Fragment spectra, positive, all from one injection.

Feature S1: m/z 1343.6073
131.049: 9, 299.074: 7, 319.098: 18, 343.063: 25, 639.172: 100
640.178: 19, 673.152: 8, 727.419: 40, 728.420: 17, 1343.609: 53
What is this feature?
Best ion formula, uncertain: C66H96NaO27+. This ion alone may not settle the call. Some main peaks are unassigned, so the spectrum may be mixed. tR 372 s.

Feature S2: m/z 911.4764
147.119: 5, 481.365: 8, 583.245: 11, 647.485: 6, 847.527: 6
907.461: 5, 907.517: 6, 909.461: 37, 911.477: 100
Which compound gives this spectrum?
Best ion formula, uncertain: C48H72NaO15+. tR 465 s.

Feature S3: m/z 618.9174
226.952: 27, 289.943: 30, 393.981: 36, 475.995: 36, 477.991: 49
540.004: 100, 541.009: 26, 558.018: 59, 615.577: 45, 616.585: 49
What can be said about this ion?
Reads as inorganic or metal-containing ion. This scan alone may not settle the call. Estimated probability 0.78. tR 767 s.

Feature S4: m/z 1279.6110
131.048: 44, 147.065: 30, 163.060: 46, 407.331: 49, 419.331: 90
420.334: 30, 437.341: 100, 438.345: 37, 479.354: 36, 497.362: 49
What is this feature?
No formula scored well. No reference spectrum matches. tR 363 s.

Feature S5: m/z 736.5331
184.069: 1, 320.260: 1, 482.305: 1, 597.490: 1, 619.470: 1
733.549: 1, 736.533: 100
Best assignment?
Tentatively the lipid HexCer 34:2;O3 (C40H75NO9, [M+Na]+). This ion alone may not settle the call. Estimated probability 0.86. tR 594 s.
Peaks:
736.533 = precursor
597.490 = C39H65O4+
482.305 = C24H45NNaO7+

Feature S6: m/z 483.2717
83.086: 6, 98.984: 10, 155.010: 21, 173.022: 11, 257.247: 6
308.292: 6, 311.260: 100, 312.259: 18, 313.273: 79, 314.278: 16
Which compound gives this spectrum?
Ion formula C22H44O9P+; adduct and structure open. Class: Glycerophospholipids. Estimated probability 1.00. tR 414 s.
Peaks:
313.273 = C19H37O3+
257.247 = C16H33O2+
155.010 = C3H8O5P+
98.984 = H4O4P+
83.086 = C6H11+

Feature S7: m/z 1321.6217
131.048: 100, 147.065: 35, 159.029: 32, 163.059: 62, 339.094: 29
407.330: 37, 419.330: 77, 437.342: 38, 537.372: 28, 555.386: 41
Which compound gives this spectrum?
Tentatively Assamsaponin J, CC(=O)OC1C(OC(=O)C=Cc2ccccc2)C2(CO)C(OC(C)=O)CC3(C)C(=CCC4C5(C)CCC(OC6OC(C(=O)O)C(O)C(OC7OCC(O)C(O)C7OC7OC(C)C(O)C(O)C7O)C6OC6OC(CO)C(O)C(O)C6O)C(C)(C)C5CCC43C)C2CC1(C)C or a related isomer (C66H96O27, [M+H]+). Class: Prenol lipids. Estimated probability 0.51. tR 369 s.
Possible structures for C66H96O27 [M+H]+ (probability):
Assamsaponin J, CC(=O)OC1C(OC(=O)C=Cc2ccccc2)C2(CO)C(OC(C)=O)CC3(C)C(=CCC4C5(C)CCC(OC6OC(C(=O)O)C(O)C(OC7OCC(O)C(O)C7OC7OC(C)C(O)C(O)C7O)C6OC6OC(CO)C(O)C(O)C6O)C(C)(C)C5CCC43C)C2CC1(C)C 35%
not listed 65%
Peaks:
437.342 = C30H45O2+
419.330 = C30H43O+
407.330 = C29H43O+
339.094 = C12H19O11+
163.059 = C6H11O5+
159.029 = C6H7O5+
147.065 = C6H11O4+
131.048 = C9H7O+

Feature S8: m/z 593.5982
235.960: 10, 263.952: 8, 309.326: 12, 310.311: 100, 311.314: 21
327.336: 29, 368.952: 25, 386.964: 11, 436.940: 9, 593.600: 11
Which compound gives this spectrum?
Likely CCCCCCCCCCCCCCCCCC(=O)NCCNC(=O)CCCCCCCCCCCCCCCCC or a close isomer (C38H76N2O2, [M+H]+). Class: Fatty Acyls. Estimated probability 0.73. tR 721 s.
Possible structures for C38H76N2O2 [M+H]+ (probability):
CCCCCCCCCCCCCCCCCC(=O)NCCNC(=O)CCCCCCCCCCCCCCCCC 73%
not listed 27%
Peaks:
593.600 = precursor
327.336 = C20H43N2O+
310.311 = C20H40NO+
309.326 = C20H41N2+

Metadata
Source: Camellia sinensis
MS platform: maXis
Treatment: no brewing (dry leaves)
Method: C18 RP-UHPLC, maXis Impact HD, ESI positive
Extract: ethanol-water (19:1)
Strain: White tea
Brand: Numi
Material: dry tea leaves
Dataset: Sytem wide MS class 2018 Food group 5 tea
Tags: tea, food, GFOP
Repository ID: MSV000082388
